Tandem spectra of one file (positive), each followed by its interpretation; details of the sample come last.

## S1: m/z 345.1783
**30-100%** 327.1679 [C17H24N2NaO3+ (loss of H2O)] / 345.1784 [C17H26N2NaO4+ (precursor)]
**5-30%** 123.0806 [C8H11O+] / 137.0602 [C8H9O2+] / 178.0841 [C8H13NNaO2+ (loss of C9H13NO2)] / 190.0841 [C9H13NNaO2+ (loss of C8H13NO2)] / 202.0845 [C10H13NNaO2+ (loss of C7H13NO2)] / 291.1953 / 293.1751 [C17H25O4+ (loss of HN2Na)] / 328.1711
ID: Ion formula probably C17H26N2NaO4+. Another ion of the same compound would help confirm this. Elutes at 3.1 min.

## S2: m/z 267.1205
**30-100%** 267.1203 [C12H20NaO5+ (precursor)]
**5-30%** 99.0441 [C5H7O2+ (loss of C7H13NaO3)] / 123.0806 [C8H11O+ (loss of C4H9NaO4)] / 209.1175 [C12H17O3+ (loss of H3NaO2)] / 245.0695 / 249.1485
**0-5%** 69.0338 [C4H5O+ (loss of C8H15NaO4)] / 107.0857 [C8H11+ (loss of C4H9NaO5)] / 189.1277 / 231.1377
ID: C12H20NaO5+; most likely C12H20O5 as [M+Na]+. No structure assigned. Elutes at 3.1 min.

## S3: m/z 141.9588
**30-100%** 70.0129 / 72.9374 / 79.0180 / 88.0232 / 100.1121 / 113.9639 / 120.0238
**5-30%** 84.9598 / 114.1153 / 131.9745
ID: Likely iron adduct ion: FeC3H4NO2+. Elutes at 3.1 min.

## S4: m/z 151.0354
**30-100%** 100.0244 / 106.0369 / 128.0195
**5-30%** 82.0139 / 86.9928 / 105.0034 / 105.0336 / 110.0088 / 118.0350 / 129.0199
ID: Likely magnesium adduct ion: MgC5H7N2O2+. Elutes at 3.2 min.

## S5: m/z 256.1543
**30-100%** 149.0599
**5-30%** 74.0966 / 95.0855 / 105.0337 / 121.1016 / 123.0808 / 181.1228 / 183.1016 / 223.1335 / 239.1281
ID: Composition C13H22NO4+; not identified further. Much of the strong signal is not assigned to this ion. Elutes at 3.2 min.

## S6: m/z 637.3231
**30-100%** 343.1652 [C19H23N2O4+] / 344.1729 [C19H24N2O4+•]
**5-30%** 271.1438 [C16H19N2O2+] / 345.1763
**0-5%** 180.1020 / 285.1599 / 329.1504 / 469.2571 / 637.3200 [C34H45N4O8+ (precursor)]
ID: C34H45N4O8+; most likely C17H22N2O4 as [2M+H]+. No structure assigned. Another ion of the same compound would help confirm this. Elutes at 3.2 min.

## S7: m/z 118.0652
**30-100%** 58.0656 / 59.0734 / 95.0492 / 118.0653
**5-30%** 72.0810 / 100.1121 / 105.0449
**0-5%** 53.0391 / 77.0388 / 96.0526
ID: Composition C8H8N+; not identified further. Elutes at 3.2 min.

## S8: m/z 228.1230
**30-100%** 149.0598 [C9H9O2+ (*CCOC(=O)c1ccccc1)]
**5-30%** 105.0336 [C7H5O+ benzoyl] / 150.0631
**0-5%** 106.0369
ID: Likely 2-(2-Hydroxyethoxy)ethyl benzoate, O=C(OCCOCCO)c1ccccc1 (C11H14O4, [M+NH4]+). Class: Benzene and substituted derivatives. Elutes at 3.2 min.
Possible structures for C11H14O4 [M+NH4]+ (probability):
  0.82 2-(2-Hydroxyethoxy)ethyl benzoate, O=C(OCCOCCO)c1ccccc1
  0.18 other

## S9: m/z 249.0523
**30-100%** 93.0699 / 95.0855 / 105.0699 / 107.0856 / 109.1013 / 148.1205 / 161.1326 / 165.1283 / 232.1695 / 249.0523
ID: Ion formula probably C11H14KO4+. This scan alone may not settle the call. Elutes at 3.2 min.

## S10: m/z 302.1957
**30-100%** 132.0294 [C4H6NO4+ (loss of C11H22O)] / 136.0396 [C7H6NO2+ (loss of C8H22O3)] / 142.0865 [C7H12NO2+ (loss of C8H16O3)] / 180.1021 / 188.0920 [C8H14NO4+ (loss of C7H14O)] / 256.1907 [C14H26NO3+ (loss of CH2O2)]
**5-30%** 86.0237 [C3H4NO2+] / 112.1122 [C7H14N+ (loss of C8H14O5)] / 124.0759 [C7H10NO+ (loss of C8H18O4)] / 257.1285
ID: C15H28NO5+; most likely C15H27NO5 as [M+H]+. No structure assigned. Class: Carboxylic acids and derivatives. Elutes at 3.2 min.

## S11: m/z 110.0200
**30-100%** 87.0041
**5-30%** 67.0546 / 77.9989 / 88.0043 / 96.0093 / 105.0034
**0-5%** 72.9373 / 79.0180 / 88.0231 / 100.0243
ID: Likely magnesium adduct ion: MgC2H4N3O+. Elutes at 3.2 min.

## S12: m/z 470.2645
**30-100%** 345.1808 [C19H25N2O4+ (loss of C7H11NO)] / 470.2647 [C26H36N3O5+ (precursor)]
**5-30%** 55.0547 [C4H7+] / 83.0856 [C6H11+] / 126.0915 [C7H12NO+] / 166.0863 [C9H12NO2+] / 178.0865 [C10H12NO2+] / 180.1021 [C10H14NO2+] / 301.1546 [C17H21N2O3+ (loss of C9H15NO2)] / 346.1840
ID: Ion formula probably C26H36N3O5+. Possibly formed in the source. Elutes at 3.2 min.

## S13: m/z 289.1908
**30-100%** 169.0860 / 271.1804 [C17H23N2O+ (loss of H2O)] / 289.1910 [C17H25N2O2+ (precursor)]
**5-30%** 90.9766 / 97.0649 [C6H9O+ (loss of C11H16N2O)] / 123.0805 [C8H11O+ (loss of C9H14N2O)] / 166.0864 [C9H12NO2+ (loss of C8H13N)] / 209.1536 [C13H21O2+ (loss of C4H4N2)] / 255.1591 / 272.1280
ID: Ion formula probably C17H25N2O2+. Elutes at 3.3 min.

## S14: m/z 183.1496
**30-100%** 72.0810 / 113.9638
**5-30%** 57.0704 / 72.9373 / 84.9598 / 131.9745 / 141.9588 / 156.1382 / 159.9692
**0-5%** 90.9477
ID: C10H19N2O+; most likely C10H18N2O as [M+H]+. No structure assigned. Much of the strong signal is not assigned to this ion. Elutes at 3.3 min.

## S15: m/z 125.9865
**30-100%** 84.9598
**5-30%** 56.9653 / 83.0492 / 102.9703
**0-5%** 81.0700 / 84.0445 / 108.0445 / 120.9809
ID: Likely calcium adduct ion: CaC3H4NO2+. Elutes at 3.3 min.

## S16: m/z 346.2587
**30-100%** 60.0448
**5-30%** 81.0700 [C6H9+] / 107.0491 [C7H7O+] / 125.0963 [C8H13O+] / 155.1068 [C9H15O2+ (loss of C9H21NO3)] / 160.1335 [C8H18NO2+ (loss of C10H18O3)] / 275.2007 [C18H27O2+ (loss of H9NO3)] / 277.0857 / 295.0962 / 346.2587 [C18H36NO5+ (precursor)]
ID: Composition C18H36NO5+; not identified further. This scan alone may not settle the call. Elutes at 3.3 min.

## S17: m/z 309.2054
**30-100%** 107.0855 [C8H11+] / 292.2270
**5-30%** 81.0700 [C6H9+] / 93.0700 [C7H9+] / 109.0650 [C7H9O+] / 119.0859 [C9H11+ (loss of C9H18O4)] / 121.1016 [C9H13+ (loss of C9H16O4)] / 123.0809 [C8H11O+ (loss of C10H18O3)] / 138.1284 / 309.2037 [C18H29O4+ (precursor)]
ID: Ion formula probably C18H29O4+. Elutes at 3.3 min.

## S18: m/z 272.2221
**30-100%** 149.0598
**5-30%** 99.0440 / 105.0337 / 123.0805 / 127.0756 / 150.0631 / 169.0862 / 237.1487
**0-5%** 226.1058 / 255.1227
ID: Ion formula probably C15H30NO3+. Elutes at 3.3 min.

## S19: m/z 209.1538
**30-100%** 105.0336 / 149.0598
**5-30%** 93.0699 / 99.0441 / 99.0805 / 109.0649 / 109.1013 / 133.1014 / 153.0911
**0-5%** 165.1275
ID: C13H21O2+; most likely C13H20O2 as [M+H]+. No structure assigned. Much of the strong signal is not assigned to this ion. Elutes at 3.3 min.

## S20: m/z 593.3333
**30-100%** 343.1652 [C19H23N2O4+] / 344.1727 [C19H24N2O4+•] / 345.1796
**5-30%** 83.0856 [C6H11+] / 126.0915 [C7H12NO+] / 166.0863 [C9H12NO2+] / 285.1597 [C17H21N2O2+] / 468.2491 [C26H34N3O5+ (loss of C7H11NO)] / 470.2645 [C26H36N3O5+ (loss of C7H9NO)] / 593.3332 [C33H45N4O6+ (precursor)]
ID: C33H45N4O6+; most likely C33H44N4O6 as [M+H]+. No structure assigned. Elutes at 3.4 min.
Possible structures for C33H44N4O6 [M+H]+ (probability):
  0.16 CCC1=C(C)C(Cc2[nH]c(C=C3N=C(CC4NC(=O)C(C)C4CC)C(C)=C3CCC(=O)O)c(CCC(=O)O)c2C)NC1=O (in silico)
  0.84 other

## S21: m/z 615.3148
**30-100%** 148.0735 [C7H11NNaO+] / 190.0842 [C9H13NNaO2+] / 202.0843 [C10H13NNaO2+]
**5-30%** 281.1626 [C16H22N2NaO+] / 313.1522 [C16H22N2NaO3+] / 315.1679 [C16H24N2NaO3+] / 325.1522 [C17H22N2NaO3+] / 327.1679 [C17H24N2NaO3+] / 366.1548 / 492.2466 [C26H35N3NaO5+ (loss of C7H9NO)]
ID: Tentatively Urobilinogen, CCC1=C(C)C(Cc2[nH]c(Cc3[nH]c(CC4NC(=O)C(C)=C4CC)c(C)c3CCC(=O)O)c(CCC(=O)O)c2C)NC1=O (C33H44N4O6, [M+Na]+). Elutes at 3.4 min.
Possible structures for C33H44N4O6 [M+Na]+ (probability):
  0.63 Urobilinogen, CCC1=C(C)C(Cc2[nH]c(Cc3[nH]c(CC4NC(=O)C(C)=C4CC)c(C)c3CCC(=O)O)c(CCC(=O)O)c2C)NC1=O
  0.04 CCC1=C(C)C(Cc2[nH]c(Cc3[nH]c(CC4NC(=O)C(CC)=C4C)c(C)c3CCC(=O)O)c(CCC(=O)O)c2C)NC1=O
  0.33 other

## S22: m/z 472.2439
**30-100%** 180.1021 [C10H14NO2+]
**5-30%** 168.1019 [C9H14NO2+] / 181.1054 / 303.1702 [C17H23N2O3+ (loss of C8H11NO3)] / 304.1737 / 347.1601 [C18H23N2O5+ (loss of C7H11NO)]
**0-5%** 124.0759 [C7H10NO+] / 168.0656 [C8H10NO3+] / 293.1867 / 348.1636
ID: Ion formula probably C25H34N3O6+. This scan alone may not settle the call. Elutes at 3.4 min.

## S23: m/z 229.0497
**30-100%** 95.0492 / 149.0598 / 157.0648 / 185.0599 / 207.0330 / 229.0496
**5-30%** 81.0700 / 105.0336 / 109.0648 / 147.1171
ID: Precursor loses CO2 to 185.0599. Elutes at 3.4 min.

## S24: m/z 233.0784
**30-100%** 233.0785 [C11H14NaO4+ (precursor)]
**5-30%** 57.0339 [C3H5O+ (loss of C8H9NaO3)] / 59.0495 [C3H7O+ (loss of C8H7NaO3)] / 95.0855 [C7H11+ (loss of C4H3NaO4)] / 97.0648 [C6H9O+ (loss of C5H5NaO3)] / 123.0808 [C8H11O+ (loss of C3H3NaO3)] / 164.9301 / 186.1316 / 207.0327 / 211.9411
ID: Tentatively Dimethyl carbate, COC(=O)C1C2C=CC(C2)C1C(=O)OC (C11H14O4, [M+Na]+). Class: Carboxylic acids and derivatives. Elutes at 3.4 min.
Possible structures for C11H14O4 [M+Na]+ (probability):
  0.59 Dimethyl carbate, COC(=O)C1C2C=CC(C2)C1C(=O)OC
  0.41 other

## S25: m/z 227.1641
**30-100%** 90.9766 / 95.0492 [C6H7O+ (loss of C7H16O2)] / 105.0336 [C7H5O+ (loss of C6H18O2)] / 109.0650 [C7H9O+ (loss of C6H14O2)] / 113.0598 [C6H9O2+ (loss of C7H14O)] / 123.0805 [C8H11O+ (loss of C5H12O2)] / 127.0756 [C7H11O2+ (loss of C6H12O)] / 149.0598
**5-30%** 83.0492 [C5H7O+ (loss of C8H16O2)] / 109.1013 [C8H13+ (loss of C5H10O3)]
ID: C13H23O3+; most likely C13H22O3 as [M+H]+. No structure assigned. Elutes at 3.4 min.

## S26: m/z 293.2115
**30-100%** 101.0598 [C5H9O2+ (loss of C13H20O)] / 160.9733
**5-30%** 90.9767 / 102.0631 / 107.0855 [C8H11+ (loss of C10H18O3)] / 109.1012 [C8H13+ (loss of C10H16O3)] / 123.0805 [C8H11O+ (loss of C10H18O2)] / 145.0648 [C10H9O+ (loss of C8H20O2)] / 151.1118 [C10H15O+ (loss of C8H14O2)] / 168.1020
ID: C18H29O3+; most likely C18H28O3 as [M+H]+. No structure assigned. Elutes at 3.4 min.

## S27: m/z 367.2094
**30-100%** 367.2091 [C18H32NaO6+ (precursor)]
**5-30%** 59.0495 [C3H7O+] / 93.0699 [C7H9+] / 99.0440 [C5H7O2+] / 109.0650 [C7H9O+] / 123.0807 [C8H11O+] / 180.1023 / 252.8466 / 308.1256
**0-5%** 71.0494 [C4H7O+]
ID: Ion formula probably C18H32NaO6+. This scan alone may not settle the call. Elutes at 3.4 min.

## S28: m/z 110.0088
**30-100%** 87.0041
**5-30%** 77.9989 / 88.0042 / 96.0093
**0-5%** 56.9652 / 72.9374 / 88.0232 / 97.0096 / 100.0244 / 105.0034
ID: Likely magnesium adduct ion: MgC3H4NO2+. Elutes at 3.4 min.

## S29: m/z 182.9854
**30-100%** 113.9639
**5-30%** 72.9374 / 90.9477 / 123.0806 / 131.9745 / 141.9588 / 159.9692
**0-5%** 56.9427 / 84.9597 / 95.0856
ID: Likely inorganic or metal-containing ion. Elutes at 3.4 min.

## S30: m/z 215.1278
**30-100%** 97.0649 [C6H9O+ (loss of C5H10O3)] / 123.0806 [C8H11O+ (loss of C3H8O3)]
**5-30%** 69.0702 [C5H9+ (loss of C6H10O4)] / 80.9480 / 95.0855 [C7H11+ (loss of C4H8O4)] / 99.0441 [C5H7O2+ (loss of C6H12O2)] / 121.1014 [C9H13+ (loss of C2H6O4)] / 124.0839 / 137.0964 [C9H13O+ (loss of C2H6O3)] / 181.1226
ID: C11H19O4+; most likely C11H18O4 as [M+H]+. No structure assigned. Elutes at 3.5 min.
Possible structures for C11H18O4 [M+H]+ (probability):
  0.12 COC1OC2(C)CC3CCCCC31OO2
  0.88 other

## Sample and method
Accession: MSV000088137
